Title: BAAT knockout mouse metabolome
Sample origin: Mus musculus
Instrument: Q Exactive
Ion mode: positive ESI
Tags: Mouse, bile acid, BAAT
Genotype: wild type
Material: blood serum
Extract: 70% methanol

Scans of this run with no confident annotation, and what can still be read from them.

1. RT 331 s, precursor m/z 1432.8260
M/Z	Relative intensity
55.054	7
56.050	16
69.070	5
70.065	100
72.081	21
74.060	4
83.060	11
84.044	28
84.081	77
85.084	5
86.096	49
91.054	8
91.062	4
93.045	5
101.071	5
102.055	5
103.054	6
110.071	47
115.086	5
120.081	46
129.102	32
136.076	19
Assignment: By mass alone: 136.076 C8H10NO+, 129.102 C6H13N2O+, 115.086 C5H11N2O+, 110.071 C5H8N3+, 103.054 C8H7+, 101.071 C4H9N2O+, 91.054 C7H7+, 86.096 C5H12N+, 84.081 C5H10N+, 84.044 C4H6NO+, 83.060 C4H7N2+, 72.081 C4H10N+, 70.065 C4H8N+, 56.050 C3H6N+, 55.054 C4H7+.

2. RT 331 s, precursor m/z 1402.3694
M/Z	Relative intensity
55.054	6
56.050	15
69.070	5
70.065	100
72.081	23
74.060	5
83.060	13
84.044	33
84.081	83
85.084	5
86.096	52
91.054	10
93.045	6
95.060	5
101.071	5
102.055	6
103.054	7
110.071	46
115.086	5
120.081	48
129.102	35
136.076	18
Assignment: By mass alone: 136.076 C8H10NO+, 129.102 C6H13N2O+, 115.086 C5H11N2O+, 110.071 C5H8N3+, 103.054 C8H7+, 102.055 C4H8NO2+, 101.071 C4H9N2O+, 93.045 C5H5N2+, 91.054 C7H7+, 86.096 C5H12N+, 84.081 C5H10N+, 84.044 C4H6NO+, 83.060 C4H7N2+, 74.060 C3H8NO+, 72.081 C4H10N+, 70.065 C4H8N+, 56.050 C3H6N+, 55.054 C4H7+.

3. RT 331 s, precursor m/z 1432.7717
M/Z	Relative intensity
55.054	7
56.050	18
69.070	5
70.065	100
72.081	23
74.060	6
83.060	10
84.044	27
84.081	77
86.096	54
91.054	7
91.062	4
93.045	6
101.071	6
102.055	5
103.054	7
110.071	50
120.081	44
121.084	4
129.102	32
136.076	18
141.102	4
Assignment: By mass alone: 136.076 C8H10NO+, 129.102 C6H13N2O+, 110.071 C5H8N3+, 103.054 C8H7+, 101.071 C4H9N2O+, 93.045 C5H5N2+, 91.054 C7H7+, 86.096 C5H12N+, 84.081 C5H10N+, 84.044 C4H6NO+, 83.060 C4H7N2+, 74.060 C3H8NO+, 72.081 C4H10N+, 70.065 C4H8N+, 69.070 C5H9+, 56.050 C3H6N+, 55.054 C4H7+.

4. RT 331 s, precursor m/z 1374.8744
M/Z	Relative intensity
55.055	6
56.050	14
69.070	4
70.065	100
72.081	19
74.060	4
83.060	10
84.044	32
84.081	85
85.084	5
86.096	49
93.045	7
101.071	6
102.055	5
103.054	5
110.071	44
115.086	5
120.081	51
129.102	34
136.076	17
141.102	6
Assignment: By mass alone: 141.102 C7H13N2O+, 136.076 C8H10NO+, 129.102 C6H13N2O+, 115.086 C5H11N2O+, 110.071 C5H8N3+, 103.054 C8H7+, 102.055 C4H8NO2+, 101.071 C4H9N2O+, 93.045 C5H5N2+, 86.096 C5H12N+, 84.081 C5H10N+, 84.044 C4H6NO+, 83.060 C4H7N2+, 72.081 C4H10N+, 70.065 C4H8N+, 56.050 C3H6N+, 55.055 C4H7+.

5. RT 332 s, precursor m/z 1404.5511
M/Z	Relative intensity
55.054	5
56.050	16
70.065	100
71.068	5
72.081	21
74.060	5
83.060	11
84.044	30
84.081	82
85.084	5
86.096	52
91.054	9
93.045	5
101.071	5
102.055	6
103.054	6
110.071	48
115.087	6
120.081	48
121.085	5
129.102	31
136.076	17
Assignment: By mass alone: 136.076 C8H10NO+, 129.102 C6H13N2O+, 115.087 C5H11N2O+, 110.071 C5H8N3+, 103.054 C8H7+, 102.055 C4H8NO2+, 93.045 C5H5N2+, 91.054 C7H7+, 86.096 C5H12N+, 84.081 C5H10N+, 84.044 C4H6NO+, 83.060 C4H7N2+, 74.060 C3H8NO+, 72.081 C4H10N+, 70.065 C4H8N+, 56.050 C3H6N+, 55.054 C4H7+.

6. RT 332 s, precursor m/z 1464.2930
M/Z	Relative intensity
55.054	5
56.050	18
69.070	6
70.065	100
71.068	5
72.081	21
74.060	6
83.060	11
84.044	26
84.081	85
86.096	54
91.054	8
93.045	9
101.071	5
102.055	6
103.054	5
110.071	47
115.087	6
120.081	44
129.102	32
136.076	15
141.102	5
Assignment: By mass alone: 136.076 C8H10NO+, 129.102 C6H13N2O+, 115.087 C5H11N2O+, 110.071 C5H8N3+, 103.054 C8H7+, 102.055 C4H8NO2+, 93.045 C5H5N2+, 91.054 C7H7+, 86.096 C5H12N+, 84.081 C5H10N+, 84.044 C4H6NO+, 83.060 C4H7N2+, 74.060 C3H8NO+, 72.081 C4H10N+, 70.065 C4H8N+, 69.070 C5H9+, 56.050 C3H6N+.

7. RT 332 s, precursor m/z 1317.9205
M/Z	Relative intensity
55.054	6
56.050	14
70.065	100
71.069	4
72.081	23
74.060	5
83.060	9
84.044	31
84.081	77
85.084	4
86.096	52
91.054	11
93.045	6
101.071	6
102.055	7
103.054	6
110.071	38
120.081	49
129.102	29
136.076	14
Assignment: By mass alone: 136.076 C8H10NO+, 129.102 C6H13N2O+, 110.071 C5H8N3+, 103.054 C8H7+, 102.055 C4H8NO2+, 101.071 C4H9N2O+, 93.045 C5H5N2+, 91.054 C7H7+, 86.096 C5H12N+, 84.081 C5H10N+, 84.044 C4H6NO+, 83.060 C4H7N2+, 72.081 C4H10N+, 70.065 C4H8N+, 56.050 C3H6N+, 55.054 C4H7+.

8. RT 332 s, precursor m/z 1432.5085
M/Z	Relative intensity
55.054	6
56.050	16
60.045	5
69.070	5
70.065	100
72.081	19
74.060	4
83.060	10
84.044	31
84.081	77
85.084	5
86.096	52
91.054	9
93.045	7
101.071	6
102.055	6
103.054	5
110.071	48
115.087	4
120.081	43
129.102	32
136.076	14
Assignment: By mass alone: 136.076 C8H10NO+, 129.102 C6H13N2O+, 110.071 C5H8N3+, 103.054 C8H7+, 102.055 C4H8NO2+, 101.071 C4H9N2O+, 93.045 C5H5N2+, 91.054 C7H7+, 86.096 C5H12N+, 84.081 C5H10N+, 84.044 C4H6NO+, 83.060 C4H7N2+, 72.081 C4H10N+, 70.065 C4H8N+, 69.070 C5H9+, 56.050 C3H6N+, 55.054 C4H7+.

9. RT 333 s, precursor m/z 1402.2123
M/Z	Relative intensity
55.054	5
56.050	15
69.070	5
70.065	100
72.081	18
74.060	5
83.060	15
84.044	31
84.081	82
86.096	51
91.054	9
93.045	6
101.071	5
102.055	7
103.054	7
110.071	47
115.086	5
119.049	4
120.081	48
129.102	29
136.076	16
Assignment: By mass alone: 136.076 C8H10NO+, 129.102 C6H13N2O+, 110.071 C5H8N3+, 103.054 C8H7+, 102.055 C4H8NO2+, 101.071 C4H9N2O+, 93.045 C5H5N2+, 91.054 C7H7+, 86.096 C5H12N+, 84.081 C5H10N+, 84.044 C4H6NO+, 83.060 C4H7N2+, 74.060 C3H8NO+, 72.081 C4H10N+, 70.065 C4H8N+, 69.070 C5H9+, 56.050 C3H6N+, 55.054 C4H7+.

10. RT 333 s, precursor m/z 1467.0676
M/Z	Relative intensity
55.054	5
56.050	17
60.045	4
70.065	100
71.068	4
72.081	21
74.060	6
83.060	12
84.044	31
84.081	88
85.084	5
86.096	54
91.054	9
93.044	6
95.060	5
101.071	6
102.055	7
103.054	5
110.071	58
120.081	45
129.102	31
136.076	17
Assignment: By mass alone: 136.076 C8H10NO+, 129.102 C6H13N2O+, 110.071 C5H8N3+, 102.055 C4H8NO2+, 101.071 C4H9N2O+, 93.044 C5H5N2+, 91.054 C7H7+, 86.096 C5H12N+, 84.081 C5H10N+, 84.044 C4H6NO+, 83.060 C4H7N2+, 74.060 C3H8NO+, 72.081 C4H10N+, 70.065 C4H8N+, 56.050 C3H6N+, 55.054 C4H7+.

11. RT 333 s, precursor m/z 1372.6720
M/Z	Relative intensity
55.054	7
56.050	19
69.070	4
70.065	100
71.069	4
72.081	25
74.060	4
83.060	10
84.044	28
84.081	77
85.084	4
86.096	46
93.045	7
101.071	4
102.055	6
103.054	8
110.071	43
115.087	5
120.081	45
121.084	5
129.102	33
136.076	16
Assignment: By mass alone: 136.076 C8H10NO+, 129.102 C6H13N2O+, 110.071 C5H8N3+, 103.054 C8H7+, 102.055 C4H8NO2+, 93.045 C5H5N2+, 86.096 C5H12N+, 84.081 C5H10N+, 84.044 C4H6NO+, 83.060 C4H7N2+, 72.081 C4H10N+, 70.065 C4H8N+, 56.050 C3H6N+, 55.054 C4H7+.

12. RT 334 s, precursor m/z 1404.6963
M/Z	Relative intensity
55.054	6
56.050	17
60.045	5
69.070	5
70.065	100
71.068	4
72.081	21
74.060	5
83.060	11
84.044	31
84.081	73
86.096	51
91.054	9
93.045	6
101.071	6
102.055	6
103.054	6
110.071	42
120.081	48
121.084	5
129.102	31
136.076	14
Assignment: By mass alone: 136.076 C8H10NO+, 129.102 C6H13N2O+, 110.071 C5H8N3+, 103.054 C8H7+, 102.055 C4H8NO2+, 101.071 C4H9N2O+, 93.045 C5H5N2+, 91.054 C7H7+, 86.096 C5H12N+, 84.081 C5H10N+, 84.044 C4H6NO+, 83.060 C4H7N2+, 72.081 C4H10N+, 70.065 C4H8N+, 56.050 C3H6N+, 55.054 C4H7+.

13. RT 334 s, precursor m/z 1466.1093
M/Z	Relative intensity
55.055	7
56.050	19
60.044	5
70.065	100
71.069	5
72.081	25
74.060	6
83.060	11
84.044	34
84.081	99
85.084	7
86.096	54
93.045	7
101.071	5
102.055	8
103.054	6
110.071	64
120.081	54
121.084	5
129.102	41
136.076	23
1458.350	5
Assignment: By mass alone: 136.076 C8H10NO+, 129.102 C6H13N2O+, 110.071 C5H8N3+, 103.054 C8H7+, 102.055 C4H8NO2+, 93.045 C5H5N2+, 86.096 C5H12N+, 84.081 C5H10N+, 84.044 C4H6NO+, 83.060 C4H7N2+, 74.060 C3H8NO+, 72.081 C4H10N+, 70.065 C4H8N+, 56.050 C3H6N+, 55.055 C4H7+.

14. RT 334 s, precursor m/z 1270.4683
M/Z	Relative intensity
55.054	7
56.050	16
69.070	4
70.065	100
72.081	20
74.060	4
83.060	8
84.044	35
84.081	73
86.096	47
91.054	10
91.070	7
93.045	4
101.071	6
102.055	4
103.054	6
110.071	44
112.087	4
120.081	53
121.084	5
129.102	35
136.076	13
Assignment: By mass alone: 136.076 C8H10NO+, 129.102 C6H13N2O+, 110.071 C5H8N3+, 103.054 C8H7+, 101.071 C4H9N2O+, 91.054 C7H7+, 86.096 C5H12N+, 84.081 C5H10N+, 84.044 C4H6NO+, 83.060 C4H7N2+, 72.081 C4H10N+, 70.065 C4H8N+, 56.050 C3H6N+, 55.054 C4H7+.

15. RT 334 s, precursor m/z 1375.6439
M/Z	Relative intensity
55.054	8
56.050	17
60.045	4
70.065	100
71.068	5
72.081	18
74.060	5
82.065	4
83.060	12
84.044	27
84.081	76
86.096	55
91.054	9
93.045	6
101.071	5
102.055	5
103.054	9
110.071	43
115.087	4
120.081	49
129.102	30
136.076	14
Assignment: By mass alone: 136.076 C8H10NO+, 129.102 C6H13N2O+, 110.071 C5H8N3+, 103.054 C8H7+, 102.055 C4H8NO2+, 101.071 C4H9N2O+, 93.045 C5H5N2+, 91.054 C7H7+, 86.096 C5H12N+, 84.081 C5H10N+, 84.044 C4H6NO+, 83.060 C4H7N2+, 72.081 C4H10N+, 70.065 C4H8N+, 56.050 C3H6N+, 55.054 C4H7+.

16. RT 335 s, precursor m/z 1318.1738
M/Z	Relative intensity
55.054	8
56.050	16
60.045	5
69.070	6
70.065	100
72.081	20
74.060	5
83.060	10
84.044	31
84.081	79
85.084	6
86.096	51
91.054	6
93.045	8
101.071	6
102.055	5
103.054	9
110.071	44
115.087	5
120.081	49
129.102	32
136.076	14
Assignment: By mass alone: 136.076 C8H10NO+, 129.102 C6H13N2O+, 110.071 C5H8N3+, 103.054 C8H7+, 101.071 C4H9N2O+, 93.045 C5H5N2+, 91.054 C7H7+, 86.096 C5H12N+, 84.081 C5H10N+, 84.044 C4H6NO+, 83.060 C4H7N2+, 72.081 C4H10N+, 70.065 C4H8N+, 69.070 C5H9+, 56.050 C3H6N+, 55.054 C4H7+.

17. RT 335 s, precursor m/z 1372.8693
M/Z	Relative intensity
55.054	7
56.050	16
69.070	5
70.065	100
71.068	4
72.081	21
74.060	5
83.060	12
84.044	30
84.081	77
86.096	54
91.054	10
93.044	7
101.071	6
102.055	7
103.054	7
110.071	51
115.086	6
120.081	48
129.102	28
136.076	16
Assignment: By mass alone: 136.076 C8H10NO+, 129.102 C6H13N2O+, 115.086 C5H11N2O+, 110.071 C5H8N3+, 103.054 C8H7+, 102.055 C4H8NO2+, 101.071 C4H9N2O+, 93.044 C5H5N2+, 91.054 C7H7+, 86.096 C5H12N+, 84.081 C5H10N+, 84.044 C4H6NO+, 83.060 C4H7N2+, 74.060 C3H8NO+, 72.081 C4H10N+, 70.065 C4H8N+, 56.050 C3H6N+, 55.054 C4H7+.

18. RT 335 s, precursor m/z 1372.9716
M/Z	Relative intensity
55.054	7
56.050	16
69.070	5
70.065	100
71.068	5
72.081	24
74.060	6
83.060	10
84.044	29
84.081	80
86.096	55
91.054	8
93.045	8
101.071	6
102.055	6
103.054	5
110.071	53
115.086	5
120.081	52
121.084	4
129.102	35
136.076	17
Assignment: By mass alone: 136.076 C8H10NO+, 129.102 C6H13N2O+, 115.086 C5H11N2O+, 110.071 C5H8N3+, 103.054 C8H7+, 102.055 C4H8NO2+, 101.071 C4H9N2O+, 93.045 C5H5N2+, 91.054 C7H7+, 86.096 C5H12N+, 84.081 C5H10N+, 84.044 C4H6NO+, 83.060 C4H7N2+, 74.060 C3H8NO+, 72.081 C4H10N+, 70.065 C4H8N+, 69.070 C5H9+, 56.050 C3H6N+, 55.054 C4H7+.

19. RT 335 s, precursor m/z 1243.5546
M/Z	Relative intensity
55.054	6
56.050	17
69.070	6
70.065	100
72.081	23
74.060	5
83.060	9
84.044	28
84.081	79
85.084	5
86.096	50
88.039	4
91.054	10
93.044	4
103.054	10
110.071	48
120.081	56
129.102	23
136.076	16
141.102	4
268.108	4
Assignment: By mass alone: 136.076 C8H10NO+, 129.102 C6H13N2O+, 110.071 C5H8N3+, 103.054 C8H7+, 91.054 C7H7+, 86.096 C5H12N+, 84.081 C5H10N+, 84.044 C4H6NO+, 83.060 C4H7N2+, 72.081 C4H10N+, 70.065 C4H8N+, 69.070 C5H9+, 56.050 C3H6N+, 55.054 C4H7+.

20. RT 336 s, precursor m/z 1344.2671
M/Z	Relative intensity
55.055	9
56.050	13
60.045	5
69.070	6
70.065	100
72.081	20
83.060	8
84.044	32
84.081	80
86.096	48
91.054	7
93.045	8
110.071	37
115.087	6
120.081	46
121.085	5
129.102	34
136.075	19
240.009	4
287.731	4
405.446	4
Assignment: By mass alone: 136.075 C8H10NO+, 129.102 C6H13N2O+, 115.087 C5H11N2O+, 110.071 C5H8N3+, 93.045 C5H5N2+, 91.054 C7H7+, 86.096 C5H12N+, 84.081 C5H10N+, 84.044 C4H6NO+, 83.060 C4H7N2+, 72.081 C4H10N+, 70.065 C4H8N+, 69.070 C5H9+, 60.045 C2H6NO+, 56.050 C3H6N+, 55.055 C4H7+.

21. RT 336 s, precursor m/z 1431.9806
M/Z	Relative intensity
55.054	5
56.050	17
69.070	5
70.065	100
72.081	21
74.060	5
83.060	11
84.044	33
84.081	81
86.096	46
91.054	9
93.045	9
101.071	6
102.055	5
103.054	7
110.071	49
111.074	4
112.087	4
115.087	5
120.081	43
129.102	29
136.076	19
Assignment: By mass alone: 136.076 C8H10NO+, 129.102 C6H13N2O+, 110.071 C5H8N3+, 103.054 C8H7+, 102.055 C4H8NO2+, 101.071 C4H9N2O+, 93.045 C5H5N2+, 91.054 C7H7+, 86.096 C5H12N+, 84.081 C5H10N+, 84.044 C4H6NO+, 83.060 C4H7N2+, 72.081 C4H10N+, 70.065 C4H8N+, 56.050 C3H6N+, 55.054 C4H7+.

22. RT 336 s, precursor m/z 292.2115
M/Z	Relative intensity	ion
55.054	27	C4H7+
67.054	6	C5H7+
69.033	4	C4H5O+
69.070	28	C5H9+
79.054	5	C6H7+
81.070	6	C6H9+
83.085	20	C6H11+
97.101	48	C7H13+ (C7H17NO5 lost)
107.085	12	C8H11+ (C6H19NO5 lost)
125.096	46	C8H13O+ (C6H17NO4 lost)
171.101	4
189.112	61	C9H17O4+ (C5H13NO lost)
257.174	100	C14H25O4+ (H2O + NH3 lost)
275.185	7	C14H27O5+ (NH3 lost)
Assignment: Tentatively neopentyl glycol azelate, CC(C)(CO)COC(=O)CCCCCCCC(=O)O (C14H26O5, [M+NH4]+). Class: Hydroxy acids and derivatives. Confidence 0.53.
Candidates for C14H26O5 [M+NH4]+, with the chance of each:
- neopentyl glycol azelate, CC(C)(CO)COC(=O)CCCCCCCC(=O)O 0.53
- 9-(5-hydroxypentoxy)-9-oxononanoic acid, O=C(O)CCCCCCCC(=O)OCCCCCO 0.04
- not listed 0.43
